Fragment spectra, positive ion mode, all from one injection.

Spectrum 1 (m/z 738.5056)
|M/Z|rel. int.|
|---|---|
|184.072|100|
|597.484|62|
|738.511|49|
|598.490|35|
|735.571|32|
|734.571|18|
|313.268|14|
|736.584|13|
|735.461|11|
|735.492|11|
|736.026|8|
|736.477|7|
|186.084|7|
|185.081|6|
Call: The ion is C41H73NO8P+. Elutes at 10.7 min.

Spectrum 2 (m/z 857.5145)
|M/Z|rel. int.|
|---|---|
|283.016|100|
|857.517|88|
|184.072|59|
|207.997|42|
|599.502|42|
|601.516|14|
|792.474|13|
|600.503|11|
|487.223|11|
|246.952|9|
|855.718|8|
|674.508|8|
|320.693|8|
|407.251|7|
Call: No confident formula. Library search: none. Elutes at 11.5 min.

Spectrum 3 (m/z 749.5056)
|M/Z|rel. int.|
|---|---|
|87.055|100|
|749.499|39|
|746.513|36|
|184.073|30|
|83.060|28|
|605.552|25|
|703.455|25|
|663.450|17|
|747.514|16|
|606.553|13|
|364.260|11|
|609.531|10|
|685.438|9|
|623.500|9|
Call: Small ions: 87.055 C3H7N2O+, 83.060 C4H7N2+. No confident formula. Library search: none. Elutes at 13.3 min.

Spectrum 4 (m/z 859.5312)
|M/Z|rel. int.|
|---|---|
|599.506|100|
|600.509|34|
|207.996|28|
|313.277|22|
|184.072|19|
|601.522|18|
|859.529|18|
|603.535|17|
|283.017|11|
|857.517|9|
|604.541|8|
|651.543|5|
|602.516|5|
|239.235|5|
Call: Ion C45H80O13P+, likely [M+H]+ of C45H79O13P; structure open. Likely class: Glycerophospholipids. (p = 0.82). Elutes at 10.0 min.
Fragment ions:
- 239.235 = C16H31O+
- 599.506 = C39H67O4+
- 601.522 = C39H69O4+
- 603.535 = C39H71O4+
- 859.529 = precursor

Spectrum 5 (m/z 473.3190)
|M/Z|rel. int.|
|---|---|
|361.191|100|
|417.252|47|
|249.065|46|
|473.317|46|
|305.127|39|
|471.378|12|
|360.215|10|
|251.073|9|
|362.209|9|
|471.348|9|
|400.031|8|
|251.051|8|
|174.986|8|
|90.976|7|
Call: Ion C29H46O3P+, likely [M+H]+ of C29H45O3P; structure open. Likely class: Benzene and substituted derivatives. A better scan would help confirm this. (p = 0.88). Elutes at 9.7 min.
Fragment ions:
- 361.191 = C21H30O3P+
- 417.252 = C25H38O3P+ (loss of C4H8)
- 473.317 = precursor
Chance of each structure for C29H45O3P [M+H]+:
- CC(C)(C)c1ccc(OP(C)(=O)Oc2ccc(C(C)(C)C)cc2C(C)(C)C)c(C(C)(C)C)c1: 22%
- bis(2,4-ditert-butylphenyl) methyl phosphite, COP(Oc1ccc(C(C)(C)C)cc1C(C)(C)C)Oc1ccc(C(C)(C)C)cc1C(C)(C)C: 12%
- Cc1cc(C(C)(C)C)c(OP(O)Oc2ccc(C(C)(C)C)cc2C(C)(C)C)c(C(C)(C)C)c1: 10%
- other: 56%

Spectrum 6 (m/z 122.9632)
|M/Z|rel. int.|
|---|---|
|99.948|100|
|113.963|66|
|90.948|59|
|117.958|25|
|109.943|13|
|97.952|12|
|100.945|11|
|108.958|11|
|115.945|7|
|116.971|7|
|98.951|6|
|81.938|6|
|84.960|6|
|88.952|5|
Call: Reads as inorganic or metal-containing ion. (p = 0.80). Elutes at 15.0 min.

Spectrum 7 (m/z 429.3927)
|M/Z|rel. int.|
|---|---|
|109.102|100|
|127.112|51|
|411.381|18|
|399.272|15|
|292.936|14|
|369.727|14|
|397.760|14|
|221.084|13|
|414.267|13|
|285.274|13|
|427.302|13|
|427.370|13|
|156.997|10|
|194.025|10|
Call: Ion formula probably C26H53O4+. Elutes at 9.5 min.

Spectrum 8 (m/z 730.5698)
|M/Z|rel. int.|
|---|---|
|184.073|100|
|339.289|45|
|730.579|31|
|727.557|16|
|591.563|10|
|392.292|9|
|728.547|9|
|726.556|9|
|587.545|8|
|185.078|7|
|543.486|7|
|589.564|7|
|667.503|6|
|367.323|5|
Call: The ion is C41H81NO7P+. Likely class: Glycerophospholipids. A better scan would help confirm this. (p = 0.97). Elutes at 10.7 min.
Fragment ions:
- 184.073 = C5H15NO4P+
- 339.289 = C21H39O3+
- 543.486 = C33H68O3P+
- 589.564 = C36H78O3P+
- 667.503 = C39H72O6P+ (loss of C2H9NO)
- 730.579 = precursor

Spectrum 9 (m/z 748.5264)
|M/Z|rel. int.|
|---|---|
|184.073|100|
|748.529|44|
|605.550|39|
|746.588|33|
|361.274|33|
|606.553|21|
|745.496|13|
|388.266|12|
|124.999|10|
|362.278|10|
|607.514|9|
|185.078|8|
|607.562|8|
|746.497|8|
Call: Ion formula probably C43H75NO7P+. Likely class: Glycerophospholipids. (p = 0.65). Elutes at 11.1 min.
Fragment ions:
- 124.999 = C2H6O4P+
- 184.073 = C5H15NO4P+
- 361.274 = C23H37O3+
- 605.550 = C39H73O4+
- 748.529 = precursor

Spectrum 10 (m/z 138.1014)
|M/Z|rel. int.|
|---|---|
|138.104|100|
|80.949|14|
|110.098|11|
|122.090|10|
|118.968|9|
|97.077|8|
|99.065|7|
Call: Ion formula probably C7H12N3+. A better scan would help confirm this. Elutes at 14.5 min.

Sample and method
Acquired on: maXis
Sample: run type: pooled QC
Data set: CalTech murine model autism study
